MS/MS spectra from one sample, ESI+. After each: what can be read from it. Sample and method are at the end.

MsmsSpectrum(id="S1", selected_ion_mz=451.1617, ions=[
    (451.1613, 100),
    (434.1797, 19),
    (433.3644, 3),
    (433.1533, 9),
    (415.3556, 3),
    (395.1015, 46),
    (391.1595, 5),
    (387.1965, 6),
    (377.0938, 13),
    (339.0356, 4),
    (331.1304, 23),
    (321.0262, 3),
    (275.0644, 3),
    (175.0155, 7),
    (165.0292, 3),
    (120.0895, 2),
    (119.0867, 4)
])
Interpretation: Mass differences fit H2O to 433.1533, C4H8 to 395.1015. Low-mass fragments fit 119.0867 C9H11+. Retention time: 1.0 min.

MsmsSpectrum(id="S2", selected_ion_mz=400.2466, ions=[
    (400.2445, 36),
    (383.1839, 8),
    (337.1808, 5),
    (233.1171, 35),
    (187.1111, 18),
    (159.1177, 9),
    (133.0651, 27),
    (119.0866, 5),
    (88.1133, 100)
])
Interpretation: Ion formula probably C22H35NNaO4+. This ion alone may not settle the call. Retention time: 1.0 min.

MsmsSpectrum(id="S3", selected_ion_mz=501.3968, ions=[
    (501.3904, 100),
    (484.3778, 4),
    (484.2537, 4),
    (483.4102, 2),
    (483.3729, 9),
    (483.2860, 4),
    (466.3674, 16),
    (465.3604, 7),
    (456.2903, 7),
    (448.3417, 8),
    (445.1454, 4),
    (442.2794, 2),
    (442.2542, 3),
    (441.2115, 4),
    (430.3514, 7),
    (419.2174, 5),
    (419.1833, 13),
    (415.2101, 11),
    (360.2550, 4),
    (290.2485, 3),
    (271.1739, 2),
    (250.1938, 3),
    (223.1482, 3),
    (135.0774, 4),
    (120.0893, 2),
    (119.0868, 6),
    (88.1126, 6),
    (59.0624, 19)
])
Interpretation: Low-mass fragments fit 88.1126 C5H14N+. Retention time: 1.1 min.

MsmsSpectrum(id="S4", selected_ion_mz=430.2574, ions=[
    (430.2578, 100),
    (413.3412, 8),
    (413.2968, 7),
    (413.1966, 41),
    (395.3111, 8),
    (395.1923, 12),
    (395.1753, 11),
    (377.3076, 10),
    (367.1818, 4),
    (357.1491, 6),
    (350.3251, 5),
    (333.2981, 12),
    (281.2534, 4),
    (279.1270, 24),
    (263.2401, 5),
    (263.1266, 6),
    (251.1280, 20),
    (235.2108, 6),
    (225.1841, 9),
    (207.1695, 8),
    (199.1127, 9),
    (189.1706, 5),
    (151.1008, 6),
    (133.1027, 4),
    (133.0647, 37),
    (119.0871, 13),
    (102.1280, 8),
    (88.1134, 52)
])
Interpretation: Low-mass fragments fit 102.1280 C6H16N+. Retention time: 1.0 min.

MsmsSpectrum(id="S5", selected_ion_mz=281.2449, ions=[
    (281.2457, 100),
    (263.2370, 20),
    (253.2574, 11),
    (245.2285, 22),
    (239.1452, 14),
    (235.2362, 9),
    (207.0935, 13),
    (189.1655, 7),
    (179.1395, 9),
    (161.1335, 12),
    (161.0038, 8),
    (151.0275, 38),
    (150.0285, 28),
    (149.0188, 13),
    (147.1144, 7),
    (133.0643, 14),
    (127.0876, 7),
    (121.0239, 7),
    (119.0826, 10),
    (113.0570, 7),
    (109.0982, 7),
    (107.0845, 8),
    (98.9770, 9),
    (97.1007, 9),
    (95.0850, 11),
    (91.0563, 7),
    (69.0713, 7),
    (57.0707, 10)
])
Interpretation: Ion formula probably C18H33O2+. A better scan would help confirm this. Retention time: 1.0 min.

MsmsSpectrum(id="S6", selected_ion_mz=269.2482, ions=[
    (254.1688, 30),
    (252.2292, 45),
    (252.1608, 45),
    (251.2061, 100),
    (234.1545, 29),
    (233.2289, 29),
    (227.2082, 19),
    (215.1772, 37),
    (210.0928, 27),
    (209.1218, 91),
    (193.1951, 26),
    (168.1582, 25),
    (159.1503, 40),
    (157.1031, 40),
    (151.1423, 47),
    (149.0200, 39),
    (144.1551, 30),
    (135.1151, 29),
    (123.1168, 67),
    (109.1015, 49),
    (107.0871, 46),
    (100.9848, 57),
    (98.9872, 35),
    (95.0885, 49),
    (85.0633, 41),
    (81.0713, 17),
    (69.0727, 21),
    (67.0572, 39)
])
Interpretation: Low-mass fragments fit 123.1168 C9H15+, 109.1015 C8H13+. Retention time: 1.0 min.

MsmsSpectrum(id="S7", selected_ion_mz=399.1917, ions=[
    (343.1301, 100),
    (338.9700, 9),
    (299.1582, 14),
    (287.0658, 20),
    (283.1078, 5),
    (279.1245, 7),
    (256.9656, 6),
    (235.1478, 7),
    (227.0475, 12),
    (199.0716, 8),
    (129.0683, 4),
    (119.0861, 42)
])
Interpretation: Mass differences fit C4H8 to 343.1301. Low-mass fragments fit 119.0861 C9H11+. Retention time: 1.0 min.

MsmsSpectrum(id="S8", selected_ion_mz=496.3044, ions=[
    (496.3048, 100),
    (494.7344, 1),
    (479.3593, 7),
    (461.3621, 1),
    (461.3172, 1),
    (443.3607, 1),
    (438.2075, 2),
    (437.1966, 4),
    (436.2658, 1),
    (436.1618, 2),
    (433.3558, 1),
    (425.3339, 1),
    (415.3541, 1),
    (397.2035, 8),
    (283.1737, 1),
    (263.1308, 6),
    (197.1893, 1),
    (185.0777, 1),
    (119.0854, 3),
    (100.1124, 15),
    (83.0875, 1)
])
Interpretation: Low-mass fragments fit 119.0854 C9H11+, 100.1124 C6H14N+. Retention time: 0.9 min.

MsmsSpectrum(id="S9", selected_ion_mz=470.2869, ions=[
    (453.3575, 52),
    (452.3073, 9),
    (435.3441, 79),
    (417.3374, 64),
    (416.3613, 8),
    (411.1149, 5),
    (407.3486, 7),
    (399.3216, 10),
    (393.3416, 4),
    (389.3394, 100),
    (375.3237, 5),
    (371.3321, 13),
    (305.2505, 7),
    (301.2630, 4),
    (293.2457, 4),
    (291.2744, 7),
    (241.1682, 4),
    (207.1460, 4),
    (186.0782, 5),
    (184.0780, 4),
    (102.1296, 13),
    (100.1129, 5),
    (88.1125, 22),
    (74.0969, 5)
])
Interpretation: Low-mass fragments fit 100.1129 C6H14N+, 88.1125 C5H14N+. Retention time: 1.0 min.

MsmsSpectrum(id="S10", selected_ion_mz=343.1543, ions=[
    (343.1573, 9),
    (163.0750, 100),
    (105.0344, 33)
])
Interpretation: [M+H]+ of C20H22O5; best candidate, uncertain: Di(propylene glycol) dibenzoate, CC(COCC(C)OC(=O)c1ccccc1)OC(=O)c1ccccc1. Retention time: 0.9 min.
Peaks: 105.0344: C7H5O+ | 163.0750: C10H11O2+ | 343.1573: C20H23O5+ precursor
Candidates for C20H22O5 [M+H]+, with the chance of each: Di(propylene glycol) dibenzoate, CC(COCC(C)OC(=O)c1ccccc1)OC(=O)c1ccccc1 (68%) | 2-(2-benzoyloxypropoxy)propyl benzoate, CC(COC(=O)c1ccccc1)OCC(C)OC(=O)c1ccccc1 (9%) | 3-(3-benzoyloxypropoxy)propyl benzoate, O=C(OCCCOCCCOC(=O)c1ccccc1)c1ccccc1 (8%) | 2-(1-benzoyloxypropan-2-yloxy)propyl benzoate, CC(COC(=O)c1ccccc1)OC(C)COC(=O)c1ccccc1 (8%) | none of these (7%)

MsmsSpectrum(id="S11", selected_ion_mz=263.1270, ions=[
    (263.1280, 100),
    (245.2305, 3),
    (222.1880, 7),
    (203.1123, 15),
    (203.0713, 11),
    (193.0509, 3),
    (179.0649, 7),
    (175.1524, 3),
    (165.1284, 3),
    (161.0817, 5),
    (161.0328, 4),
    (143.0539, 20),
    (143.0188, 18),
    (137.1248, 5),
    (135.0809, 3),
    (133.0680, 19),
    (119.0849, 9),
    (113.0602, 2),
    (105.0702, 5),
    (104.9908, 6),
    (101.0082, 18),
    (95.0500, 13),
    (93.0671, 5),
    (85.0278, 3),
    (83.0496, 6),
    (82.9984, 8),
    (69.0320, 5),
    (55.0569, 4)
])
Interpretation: The ion is C15H19O4+. A better scan would help confirm this. Retention time: 1.1 min.

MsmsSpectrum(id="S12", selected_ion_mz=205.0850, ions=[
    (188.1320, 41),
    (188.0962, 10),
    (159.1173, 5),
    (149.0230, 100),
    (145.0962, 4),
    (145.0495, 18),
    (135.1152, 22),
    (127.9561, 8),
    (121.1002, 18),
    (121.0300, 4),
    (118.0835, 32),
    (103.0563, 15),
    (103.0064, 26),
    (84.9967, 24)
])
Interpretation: The ion is C12H13O3+. A better scan would help confirm this. Retention time: 1.1 min.

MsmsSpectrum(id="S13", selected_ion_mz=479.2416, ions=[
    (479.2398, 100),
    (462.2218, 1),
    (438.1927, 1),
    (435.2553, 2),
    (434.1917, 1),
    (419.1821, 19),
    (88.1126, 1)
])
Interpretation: Ion formula probably C27H36NaO6+. A better scan would help confirm this. Retention time: 1.0 min.
Peaks: 419.1821: C24H28NaO5+ (C3H8O lost) | 479.2398: C27H36NaO6+ precursor

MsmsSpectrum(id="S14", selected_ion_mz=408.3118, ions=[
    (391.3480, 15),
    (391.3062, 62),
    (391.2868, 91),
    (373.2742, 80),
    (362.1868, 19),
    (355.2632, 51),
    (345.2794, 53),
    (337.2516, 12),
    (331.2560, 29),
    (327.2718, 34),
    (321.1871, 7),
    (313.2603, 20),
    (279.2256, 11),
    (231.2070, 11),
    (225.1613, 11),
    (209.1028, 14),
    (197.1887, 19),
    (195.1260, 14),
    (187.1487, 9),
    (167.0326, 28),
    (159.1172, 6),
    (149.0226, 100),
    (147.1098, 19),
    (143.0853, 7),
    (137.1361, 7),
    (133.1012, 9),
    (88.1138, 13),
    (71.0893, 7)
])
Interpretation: Ion formula probably C24H42NO4+. Retention time: 1.0 min.
Peaks: 133.1012: C10H13+ | 143.0853: C11H11+ | 149.0226: C8H5O3+ | 159.1172: C12H15+ | 167.0326: C8H7O4+ | 187.1487: C14H19+ | 195.1260: C11H17NO2+• | 197.1887: C13H25O+ | 337.2516: C24H33O+ (H9NO3 lost) | 345.2794: C23H37O2+ (CH5NO2 lost) | 355.2632: C24H35O2+ (2 H2O + NH3 lost) | 373.2742: C24H37O3+ (H2O + NH3 lost) | 391.2868: C24H39O4+ (NH3 lost) | 391.3062: C24H41NO3+•

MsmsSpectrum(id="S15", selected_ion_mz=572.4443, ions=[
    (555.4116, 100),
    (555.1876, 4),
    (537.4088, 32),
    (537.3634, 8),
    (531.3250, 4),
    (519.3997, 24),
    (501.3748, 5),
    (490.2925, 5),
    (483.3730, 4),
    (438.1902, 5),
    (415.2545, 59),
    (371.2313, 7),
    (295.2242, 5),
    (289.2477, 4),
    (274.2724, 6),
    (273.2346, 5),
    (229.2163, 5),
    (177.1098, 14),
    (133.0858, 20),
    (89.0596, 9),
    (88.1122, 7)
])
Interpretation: Mass differences fit H2O + NH3 to 537.4088. Low-mass fragments fit 89.0596 C4H9O2+, 88.1122 C5H14N+. Retention time: 1.0 min.

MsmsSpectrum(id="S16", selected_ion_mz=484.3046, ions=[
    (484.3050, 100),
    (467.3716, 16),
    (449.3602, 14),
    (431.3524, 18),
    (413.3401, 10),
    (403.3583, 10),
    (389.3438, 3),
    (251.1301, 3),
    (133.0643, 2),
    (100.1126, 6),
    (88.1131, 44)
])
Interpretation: Low-mass fragments fit 100.1126 C6H14N+, 88.1131 C5H14N+. Retention time: 0.9 min.

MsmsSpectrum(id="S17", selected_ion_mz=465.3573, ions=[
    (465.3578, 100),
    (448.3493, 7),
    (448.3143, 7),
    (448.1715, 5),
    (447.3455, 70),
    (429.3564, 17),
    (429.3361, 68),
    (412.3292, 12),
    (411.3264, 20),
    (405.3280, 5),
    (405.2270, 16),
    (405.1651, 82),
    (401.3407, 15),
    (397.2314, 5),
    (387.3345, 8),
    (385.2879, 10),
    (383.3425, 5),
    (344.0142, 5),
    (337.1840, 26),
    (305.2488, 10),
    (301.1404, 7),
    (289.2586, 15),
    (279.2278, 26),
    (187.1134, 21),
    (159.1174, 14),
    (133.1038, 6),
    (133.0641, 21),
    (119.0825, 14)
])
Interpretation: The ion is C28H49O5+. Retention time: 1.1 min.

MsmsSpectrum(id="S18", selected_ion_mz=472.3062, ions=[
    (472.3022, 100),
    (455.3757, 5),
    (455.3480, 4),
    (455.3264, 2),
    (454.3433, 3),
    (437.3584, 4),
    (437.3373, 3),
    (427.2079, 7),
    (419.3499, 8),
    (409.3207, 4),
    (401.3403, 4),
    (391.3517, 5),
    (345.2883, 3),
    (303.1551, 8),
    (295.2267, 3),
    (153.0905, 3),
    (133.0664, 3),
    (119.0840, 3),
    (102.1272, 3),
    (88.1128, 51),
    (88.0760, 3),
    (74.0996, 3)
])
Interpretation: Low-mass fragments fit 88.1128 C5H14N+, 88.0760 C4H10NO+. Retention time: 1.0 min.

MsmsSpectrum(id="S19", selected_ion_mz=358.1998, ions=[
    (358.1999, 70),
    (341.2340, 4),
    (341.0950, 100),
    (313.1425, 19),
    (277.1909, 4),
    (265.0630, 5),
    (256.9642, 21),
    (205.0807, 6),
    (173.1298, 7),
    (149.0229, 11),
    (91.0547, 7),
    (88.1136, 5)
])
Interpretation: Mass differences fit C2H7N to 313.1425. Low-mass fragments fit 91.0547 C7H7+. Retention time: 1.0 min.

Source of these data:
Species: Homo sapiens
Clinical group: healthy control
Treatment: rest
Material: plasma
Method: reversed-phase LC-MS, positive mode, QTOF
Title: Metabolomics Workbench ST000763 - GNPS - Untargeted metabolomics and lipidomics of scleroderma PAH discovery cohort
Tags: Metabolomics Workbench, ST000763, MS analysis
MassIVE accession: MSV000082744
